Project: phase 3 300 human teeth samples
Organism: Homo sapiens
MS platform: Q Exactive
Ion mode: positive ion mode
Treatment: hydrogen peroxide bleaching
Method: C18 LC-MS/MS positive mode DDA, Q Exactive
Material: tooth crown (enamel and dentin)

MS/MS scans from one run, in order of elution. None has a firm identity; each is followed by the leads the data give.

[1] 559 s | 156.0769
BIG PEAKS, >20%: m/z 110.072 [C5H8N3+ histidine immonium],98.048,139.075 [C6H9N3O+•],69.045 [C3H5N2+ (loss of C3H5NO2)]
MID-SIZE PEAKS, 5-20%: m/z 138.067 [C6H8N3O+ (loss of H2O)],138.103,114.103,97.076 [C5H9N2+ (loss of CHNO2)],112.087 [C5H10N3+ (loss of CO2)],111.092,109.076
SMALL PEAKS, <5%: m/z 72.081 [C4H10N+ (loss of C2N2O2)],113.108,139.123,114.066,70.065,58.066,85.076,97.065,87.092,95.060,59.061,98.072,156.077 [C6H10N3O2+ (precursor)]
Annotation?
[M+H]+ of C6H9N3O2, probably histidine, NC(Cc1c[nH]cn1)C(=O)O.
Candidates for C6H9N3O2 [M+H]+, with the chance of each: histidine, NC(Cc1c[nH]cn1)C(=O)O (0.78); something else (0.22)

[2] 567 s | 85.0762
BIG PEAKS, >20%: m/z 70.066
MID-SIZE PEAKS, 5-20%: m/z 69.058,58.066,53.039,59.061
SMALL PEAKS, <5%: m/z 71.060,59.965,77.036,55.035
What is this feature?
Ion C4H9N2+, likely [M+H]+ of C4H8N2; structure open.

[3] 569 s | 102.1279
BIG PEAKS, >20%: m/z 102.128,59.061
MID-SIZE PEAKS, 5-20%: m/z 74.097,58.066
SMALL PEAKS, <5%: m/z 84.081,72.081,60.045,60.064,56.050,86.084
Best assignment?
Composition C6H16N+; not identified further.

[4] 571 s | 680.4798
BIG PEAKS, >20%: m/z 495.266 [C30H40O4P+],439.204 [C26H32O4P+],551.329 [C34H48O4P+]
MID-SIZE PEAKS, 5-20%: m/z 496.271,552.336,647.095,583.782
SMALL PEAKS, <5%: m/z 57.070 [C4H9+],66.033,55.080
Best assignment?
Tentatively Tris(2,4-di-tert-butylphenyl)phosphate, CC(C)(C)c1ccc(OP(=O)(Oc2ccc(C(C)(C)C)cc2C(C)(C)C)Oc2ccc(C(C)(C)C)cc2C(C)(C)C)c(C(C)(C)C)c1 or a related isomer (C42H63O4P, [M+NH4]+).
Candidates for C42H63O4P [M+NH4]+, with the chance of each: Tris(2,4-di-tert-butylphenyl)phosphate, CC(C)(C)c1ccc(OP(=O)(Oc2ccc(C(C)(C)C)cc2C(C)(C)C)Oc2ccc(C(C)(C)C)cc2C(C)(C)C)c(C(C)(C)C)c1 (0.47); tris(3,5-ditert-butylphenyl) phosphate, CC(C)(C)c1cc(OP(=O)(Oc2cc(C(C)(C)C)cc(C(C)(C)C)c2)Oc2cc(C(C)(C)C)cc(C(C)(C)C)c2)cc(C(C)(C)C)c1 (0.03); something else (0.50)

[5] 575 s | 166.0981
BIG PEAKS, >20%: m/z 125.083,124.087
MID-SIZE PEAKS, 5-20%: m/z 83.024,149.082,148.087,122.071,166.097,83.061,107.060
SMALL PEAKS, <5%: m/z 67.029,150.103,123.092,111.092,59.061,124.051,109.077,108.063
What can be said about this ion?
Tentative composition C8H12N3O+. A better scan would help confirm this.

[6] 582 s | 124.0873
BIG PEAKS, >20%: m/z 109.076,85.076 [C4H9N2+ (loss of C2HN)],68.050 [C4H6N+ (loss of C2H4N2)],59.061 [C2H7N2+ (loss of C4H3N)],82.065 [C5H8N+ (loss of CH2N2)],83.061 [C4H7N2+ (loss of C2H3N)],86.084,58.066 [C3H8N+ (loss of C3H2N2)],56.050 [C3H6N+ (loss of C3H4N2)]
MID-SIZE PEAKS, 5-20%: m/z 81.045 [C4H5N2+ (loss of C2H5N)],70.065 [C4H8N+ (loss of C2H2N2)],85.040,84.064,84.081 [C5H10N+ (loss of CN2)],84.045,97.076 [C5H9N2+ (loss of HCN)],99.092,84.056 [C3H6N3+ (loss of C3H4)],91.106,79.873,108.081,60.050,73.912
What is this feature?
Composition C6H10N3+; not identified further.

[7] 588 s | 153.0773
BIG PEAKS, >20%: m/z 112.087,112.051 [C4H6N3O+ (loss of C2H3N)],136.087,111.067 [C4H7N4+ (loss of C2H2O)],95.061 [C5H7N2+ (loss of CH2N2O)],70.040,85.040 [C3H5N2O+ (loss of C3H4N2)],111.092
MID-SIZE PEAKS, 5-20%: m/z 111.079,70.065 [C4H8N+ (loss of C2HN3O)],110.071 [C5H8N3+ (loss of HNCO)],71.061 [C3H7N2+ (loss of C3H2N2O)],68.050 [C4H6N+ (loss of C2H3N3O)],71.024 [C2H3N2O+ (loss of C4H6N2)],72.045 [C3H6NO+ (loss of C3H3N3)],109.076,85.077 [C4H9N2+ (loss of C2N2O)],59.061 [C2H7N2+ (loss of C4H2N2O)]
SMALL PEAKS, <5%: m/z 95.024 [C4H3N2O+ (loss of C2H6N2)],135.092
Best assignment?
Tentative composition C6H9N4O+.

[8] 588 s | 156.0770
BIG PEAKS, >20%: m/z 110.072 [C5H8N3+ histidine immonium],98.048,139.075 [C6H9N3O+•],69.045 [C3H5N2+ (loss of C3H5NO2)]
MID-SIZE PEAKS, 5-20%: m/z 138.066 [C6H8N3O+ (loss of H2O)],138.103,114.103,97.076 [C5H9N2+ (loss of CHNO2)],112.087 [C5H10N3+ (loss of CO2)],109.076,97.065,111.092
SMALL PEAKS, <5%: m/z 72.081 [C4H10N+ (loss of C2N2O2)],139.123,114.066,111.075,95.060,113.082,87.092,156.077 [C6H10N3O2+ (precursor)],56.050,95.086,58.066,138.056,83.060,71.061,121.076,98.096
Identity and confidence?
[M+H]+ of C6H9N3O2, probably histidine, NC(Cc1c[nH]cn1)C(=O)O.
Candidates for C6H9N3O2 [M+H]+, with the chance of each: histidine, NC(Cc1c[nH]cn1)C(=O)O (0.78); something else (0.22)

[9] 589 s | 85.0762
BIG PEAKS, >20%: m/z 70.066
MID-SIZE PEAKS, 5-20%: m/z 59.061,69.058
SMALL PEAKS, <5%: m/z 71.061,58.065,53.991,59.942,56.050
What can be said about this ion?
Composition C4H9N2+; not identified further.

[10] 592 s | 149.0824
BIG PEAKS, >20%: m/z 111.079,110.072 [C5H8N3+ (loss of C2HN)],134.072,69.045 [C3H5N2+ (loss of C4H4N2)],124.087
MID-SIZE PEAKS, 5-20%: m/z 67.030 [C3H3N2+ (loss of C4H6N2)],68.033,109.076 [C6H9N2+ (loss of CN2)],122.071 [C6H8N3+ (loss of HCN)],83.060 [C4H7N2+ (loss of C3H2N2)],68.050 [C4H6N+ (loss of C3H3N3)],93.045 [C5H5N2+ (loss of C2H4N2)],81.045 [C4H5N2+ (loss of C3H4N2)],97.077
SMALL PEAKS, <5%: m/z 68.037,59.061,111.056,72.938
Which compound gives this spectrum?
Tentative composition C7H9N4+.

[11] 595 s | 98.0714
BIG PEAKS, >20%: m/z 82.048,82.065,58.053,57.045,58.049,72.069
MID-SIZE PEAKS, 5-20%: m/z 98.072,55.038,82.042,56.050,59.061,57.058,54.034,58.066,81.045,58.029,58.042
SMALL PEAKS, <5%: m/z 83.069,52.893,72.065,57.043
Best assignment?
Composition C4H8N3+; not identified further. Some main peaks are unassigned, so the spectrum may be mixed.

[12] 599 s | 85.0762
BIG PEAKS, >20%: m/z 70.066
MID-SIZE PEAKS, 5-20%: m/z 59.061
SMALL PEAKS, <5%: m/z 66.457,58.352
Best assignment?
Composition C4H9N2+; not identified further.

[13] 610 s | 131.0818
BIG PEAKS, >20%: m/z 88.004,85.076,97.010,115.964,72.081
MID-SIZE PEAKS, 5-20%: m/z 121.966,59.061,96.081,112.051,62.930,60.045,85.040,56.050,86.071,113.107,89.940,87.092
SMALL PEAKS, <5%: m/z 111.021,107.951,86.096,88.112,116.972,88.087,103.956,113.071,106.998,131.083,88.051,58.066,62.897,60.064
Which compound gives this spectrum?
Tentative composition C5H11N2O2+. Some main peaks are unassigned, so the spectrum may be mixed.

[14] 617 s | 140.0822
BIG PEAKS, >20%: m/z 98.072 [C4H8N3+ (loss of C2H2O)],58.029 [C2H4NO+ (loss of C4H6N2)],122.072 [C6H8N3+ (loss of H2O)],140.082 [C6H10N3O+ (precursor)],99.056 [C4H7N2O+ (loss of C2H3N)]
MID-SIZE PEAKS, 5-20%: m/z 98.048,81.045 [C4H5N2+ (loss of C2H5NO)],97.076 [C5H9N2+ (loss of HNCO)],57.045 [C2H5N2+ (loss of C4H5NO)],123.092,95.061 [C5H7N2+ (loss of CH3NO)],56.050 [C3H6N+ (loss of C3H4N2O)],82.065 [C5H8N+ (loss of CH2N2O)],116.972,71.061 [C3H7N2+ (loss of C3H3NO)],99.075
SMALL PEAKS, <5%: m/z 99.092,58.066 [C3H8N+ (loss of C3H2N2O)],59.061 [C2H7N2+ (loss of C4H3NO)],57.021,111.092,123.075,70.066,112.087,96.081,98.097,72.081,84.045,54.034,83.061
What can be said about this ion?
Ion C6H10N3O+, likely [M+H]+ of C6H9N3O; structure open.

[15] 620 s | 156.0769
BIG PEAKS, >20%: m/z 110.072 [C5H8N3+ histidine immonium],98.048,139.075 [C6H9N3O+•],69.045 [C3H5N2+ (loss of C3H5NO2)]
MID-SIZE PEAKS, 5-20%: m/z 138.067 [C6H8N3O+ (loss of H2O)],114.103,138.103,111.092,97.076 [C5H9N2+ (loss of CHNO2)],109.076,112.087 [C5H10N3+ (loss of CO2)]
SMALL PEAKS, <5%: m/z 114.066 [C4H8N3O+ (loss of C2H2O)],72.081 [C4H10N+ (loss of C2N2O2)],59.061 [C2H7N2+ (loss of C4H3NO2)],139.124,58.066,70.066,97.065,87.092,121.077,156.078 [C6H10N3O2+ (precursor)],83.061,81.045,95.086,71.061,96.056,85.040,98.097
What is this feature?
[M+H]+ of C6H9N3O2, probably histidine, NC(Cc1c[nH]cn1)C(=O)O.
Candidates for C6H9N3O2 [M+H]+, with the chance of each: histidine, NC(Cc1c[nH]cn1)C(=O)O (0.78); something else (0.22)
